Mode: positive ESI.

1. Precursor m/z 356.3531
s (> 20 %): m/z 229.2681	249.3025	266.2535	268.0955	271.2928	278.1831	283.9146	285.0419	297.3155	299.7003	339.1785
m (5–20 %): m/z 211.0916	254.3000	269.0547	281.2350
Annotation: Composition C22H46NO2+; not identified further. Much of the strong signal is not assigned to this ion. RT 1302 s.

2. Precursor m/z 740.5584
s (> 20 %): m/z 146.9823 [C2H5NaO4P+]	279.2692 [C19H35O+]	535.5103 [C35H67O3+]	681.4852 [C37H71NaO7P+ (C3H9N lost)]
m (5–20 %): m/z 95.0858 [C7H11+]	164.0089 [C2H8NNaO4P+]	557.4922 [C35H66NaO3+ (C5H14NO4P lost)]	577.5208 [C37H69O4+ (C3H11NNaO3P lost)]	599.5031	740.5589 [C40H80NNaO7P+ precursor]
w (≤ 5 %): m/z 97.0651 [C6H9O+]	97.1015 [C7H13+]	109.1015 [C8H13+]	120.9665	121.1016 [C9H13+]
Annotation: Ion C40H80NNaO7P+, likely [M+Na]+ of C40H80NO7P; structure open. Class: Glycerophospholipids. (p = 0.88). RT 1282 s.

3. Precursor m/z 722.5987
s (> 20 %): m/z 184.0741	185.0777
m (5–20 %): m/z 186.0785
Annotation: Candidate ion formulas, none certain: C45H82NNaO2P+ (75% of fragment height). RT 1294 s.

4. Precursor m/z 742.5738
s (> 20 %): m/z 146.9824 [C2H5NaO4P+]	537.5263 [C35H69O3+]	683.5014 [C37H73NaO7P+ (C3H9N lost)]	742.5750 [C40H82NNaO7P+ precursor]
m (5–20 %): m/z 559.5081 [C35H68NaO3+ (C5H14NO4P lost)]
Annotation: Ion C40H82NNaO7P+, likely [M+Na]+ of C40H82NO7P; structure open. Class: Glycerophospholipids. (p = 0.95). RT 1296 s.

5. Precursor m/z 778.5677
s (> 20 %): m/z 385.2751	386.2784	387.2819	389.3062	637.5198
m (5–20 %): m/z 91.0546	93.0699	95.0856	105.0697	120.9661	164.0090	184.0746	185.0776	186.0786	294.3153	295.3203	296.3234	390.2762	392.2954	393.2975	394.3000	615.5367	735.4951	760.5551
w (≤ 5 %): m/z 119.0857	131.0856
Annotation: Tentative composition C45H79NO7P+. What was isolated is the M+2 isotope of that ion. (p = 0.73). RT 1297 s.

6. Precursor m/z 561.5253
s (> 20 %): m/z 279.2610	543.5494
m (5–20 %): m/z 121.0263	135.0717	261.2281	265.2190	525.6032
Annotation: Tentative composition C37H69O3+. This scan alone may not settle the call. Much of the strong signal is not assigned to this ion. RT 1314 s.

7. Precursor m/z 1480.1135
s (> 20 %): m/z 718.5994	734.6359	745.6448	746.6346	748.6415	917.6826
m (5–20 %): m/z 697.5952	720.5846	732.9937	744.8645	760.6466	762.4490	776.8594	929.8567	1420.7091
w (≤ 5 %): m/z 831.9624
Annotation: Tentative composition C84H157N2O14P2+. Another ion of the same compound would help confirm this. Much of the strong signal is not assigned to this ion. RT 1323 s.

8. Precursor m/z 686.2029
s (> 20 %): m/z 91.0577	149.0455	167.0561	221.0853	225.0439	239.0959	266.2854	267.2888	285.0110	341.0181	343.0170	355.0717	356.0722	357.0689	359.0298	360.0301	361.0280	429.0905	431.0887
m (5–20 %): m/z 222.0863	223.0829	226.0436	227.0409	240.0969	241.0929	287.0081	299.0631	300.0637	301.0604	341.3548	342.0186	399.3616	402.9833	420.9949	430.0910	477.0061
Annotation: Reads as siloxane background ion. (p = 0.95). RT 1315 s.

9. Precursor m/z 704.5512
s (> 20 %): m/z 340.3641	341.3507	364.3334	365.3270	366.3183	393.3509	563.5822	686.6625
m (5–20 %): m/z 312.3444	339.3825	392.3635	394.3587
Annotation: Tentative composition C39H77NO7P+. What was isolated is the M+2 isotope of that ion. RT 1319 s.

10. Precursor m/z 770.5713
s (> 20 %): m/z 184.0741 [C5H15NO4P+]
m (5–20 %): m/z 146.9824	565.5211 [C36H69O4+]	587.5033	629.5526 [C41H73O4+ (C2H8NO4P lost)]
Annotation: Tentative composition C43H81NO8P+. Class: Glycerophospholipids. This scan alone may not settle the call. (p = 0.89). RT 1284 s.

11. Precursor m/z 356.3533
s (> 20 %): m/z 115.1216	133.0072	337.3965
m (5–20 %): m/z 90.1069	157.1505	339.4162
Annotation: Composition C22H46NO2+; not identified further. Much of the strong signal is not assigned to this ion. RT 1281 s.

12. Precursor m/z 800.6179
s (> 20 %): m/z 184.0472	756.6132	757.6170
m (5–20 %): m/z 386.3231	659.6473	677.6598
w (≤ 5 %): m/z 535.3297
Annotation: Tentative composition C45H87NO8P+. This scan alone may not settle the call. RT 1305 s.

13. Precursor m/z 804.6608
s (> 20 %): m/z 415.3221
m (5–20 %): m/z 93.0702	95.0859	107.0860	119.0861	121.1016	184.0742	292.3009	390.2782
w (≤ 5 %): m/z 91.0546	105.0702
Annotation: By mass alone: 121.1016 C9H13+, 119.0861 C9H11+, 107.0860 C8H11+, 95.0859 C7H11+, 93.0702 C7H9+. RT 1312 s.

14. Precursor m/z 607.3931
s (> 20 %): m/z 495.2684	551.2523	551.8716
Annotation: Tentative composition C38H56O4P+. This scan alone may not settle the call. Much of the strong signal is not assigned to this ion. RT 1282 s.

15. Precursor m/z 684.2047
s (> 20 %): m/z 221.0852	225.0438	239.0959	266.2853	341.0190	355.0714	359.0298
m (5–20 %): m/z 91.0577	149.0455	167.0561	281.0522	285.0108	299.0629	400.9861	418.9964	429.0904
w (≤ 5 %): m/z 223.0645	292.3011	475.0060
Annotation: Reads as siloxane background ion. (p = 0.95). RT 1313 s.

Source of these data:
Sample origin: Homo sapiens
MS platform: LTQ Orbitrap Velos
Time: 48 h
Material: cells
Treatment: viral protein NSP11 plasmid
Strain: HEK293T
Project: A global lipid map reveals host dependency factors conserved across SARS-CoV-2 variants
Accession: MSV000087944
